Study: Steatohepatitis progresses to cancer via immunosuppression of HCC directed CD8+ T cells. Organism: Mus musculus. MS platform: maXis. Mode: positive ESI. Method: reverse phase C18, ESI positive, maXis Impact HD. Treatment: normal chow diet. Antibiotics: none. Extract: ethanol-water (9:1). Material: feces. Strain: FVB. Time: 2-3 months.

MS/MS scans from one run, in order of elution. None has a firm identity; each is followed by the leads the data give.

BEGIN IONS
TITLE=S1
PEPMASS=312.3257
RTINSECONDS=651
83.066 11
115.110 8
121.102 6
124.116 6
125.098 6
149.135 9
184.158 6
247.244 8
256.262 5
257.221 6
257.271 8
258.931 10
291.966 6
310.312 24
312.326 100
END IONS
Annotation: Tentative composition C20H42NO+. A better scan would help confirm this.

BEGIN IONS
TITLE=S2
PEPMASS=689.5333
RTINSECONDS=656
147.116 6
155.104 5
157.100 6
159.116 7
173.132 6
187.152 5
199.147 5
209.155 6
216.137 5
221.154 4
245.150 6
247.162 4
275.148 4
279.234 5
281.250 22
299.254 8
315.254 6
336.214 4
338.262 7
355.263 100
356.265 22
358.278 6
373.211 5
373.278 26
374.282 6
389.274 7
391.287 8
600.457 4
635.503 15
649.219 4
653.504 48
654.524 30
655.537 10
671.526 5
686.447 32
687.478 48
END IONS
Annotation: The ion is C42H73O7+. A better scan would help confirm this.

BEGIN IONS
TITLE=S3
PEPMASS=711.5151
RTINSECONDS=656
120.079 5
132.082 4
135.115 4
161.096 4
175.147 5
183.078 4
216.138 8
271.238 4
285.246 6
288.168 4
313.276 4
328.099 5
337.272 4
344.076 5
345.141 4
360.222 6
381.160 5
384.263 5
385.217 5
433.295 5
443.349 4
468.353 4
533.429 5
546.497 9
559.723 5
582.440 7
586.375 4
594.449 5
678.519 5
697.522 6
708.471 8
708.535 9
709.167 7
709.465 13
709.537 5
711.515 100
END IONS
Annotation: Tentative composition C42H72NaO7+. This ion alone may not settle the call.

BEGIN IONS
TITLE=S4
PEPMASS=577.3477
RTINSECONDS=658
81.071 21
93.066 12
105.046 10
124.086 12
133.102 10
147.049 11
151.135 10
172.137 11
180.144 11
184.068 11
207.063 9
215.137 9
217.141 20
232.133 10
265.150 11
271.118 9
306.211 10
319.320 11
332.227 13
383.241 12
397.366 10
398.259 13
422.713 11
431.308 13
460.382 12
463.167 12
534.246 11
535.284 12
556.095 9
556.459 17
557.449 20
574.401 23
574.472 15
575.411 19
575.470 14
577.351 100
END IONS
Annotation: Tentative composition C34H50NaO6+. This ion alone may not settle the call.

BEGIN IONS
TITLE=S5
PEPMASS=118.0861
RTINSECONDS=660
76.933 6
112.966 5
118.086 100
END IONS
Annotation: Tentative composition C5H12NO2+. A better scan would help confirm this.

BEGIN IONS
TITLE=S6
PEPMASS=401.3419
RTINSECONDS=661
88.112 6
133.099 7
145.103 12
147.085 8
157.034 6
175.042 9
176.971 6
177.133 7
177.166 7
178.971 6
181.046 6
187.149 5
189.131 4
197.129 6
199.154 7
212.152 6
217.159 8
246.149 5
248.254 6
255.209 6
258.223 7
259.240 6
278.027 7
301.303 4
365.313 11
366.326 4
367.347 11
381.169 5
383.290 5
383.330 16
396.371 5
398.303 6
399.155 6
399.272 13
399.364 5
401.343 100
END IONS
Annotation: Tentative composition C27H45O2+.

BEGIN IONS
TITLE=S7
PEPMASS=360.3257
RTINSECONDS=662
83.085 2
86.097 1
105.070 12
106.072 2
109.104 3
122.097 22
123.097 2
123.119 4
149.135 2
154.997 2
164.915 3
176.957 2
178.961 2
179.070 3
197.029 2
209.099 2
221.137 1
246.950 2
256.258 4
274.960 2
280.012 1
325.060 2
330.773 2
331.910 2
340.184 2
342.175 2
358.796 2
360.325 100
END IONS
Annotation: [M+H]+ of C24H41NO; probably C16 0 N-Acyl 2-phenylethylamine, CCCCCCCCCCCCCCCC(=O)NCCc1ccccc1 or a near isomer. Estimated probability 0.75.
Candidates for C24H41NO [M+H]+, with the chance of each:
  C16 0 N-Acyl 2-phenylethylamine, CCCCCCCCCCCCCCCC(=O)NCCc1ccccc1 (0.43)
  something else (0.57)
Peaks:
  83.085 C6H11+
  86.097 C5H12N+
  105.070 C8H9+
  122.097 C8H12N+
  360.325 C24H42NO+ (precursor)

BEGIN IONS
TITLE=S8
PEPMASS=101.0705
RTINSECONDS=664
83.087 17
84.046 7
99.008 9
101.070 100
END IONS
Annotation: Tentative composition C4H9N2O+. A better scan would help confirm this.
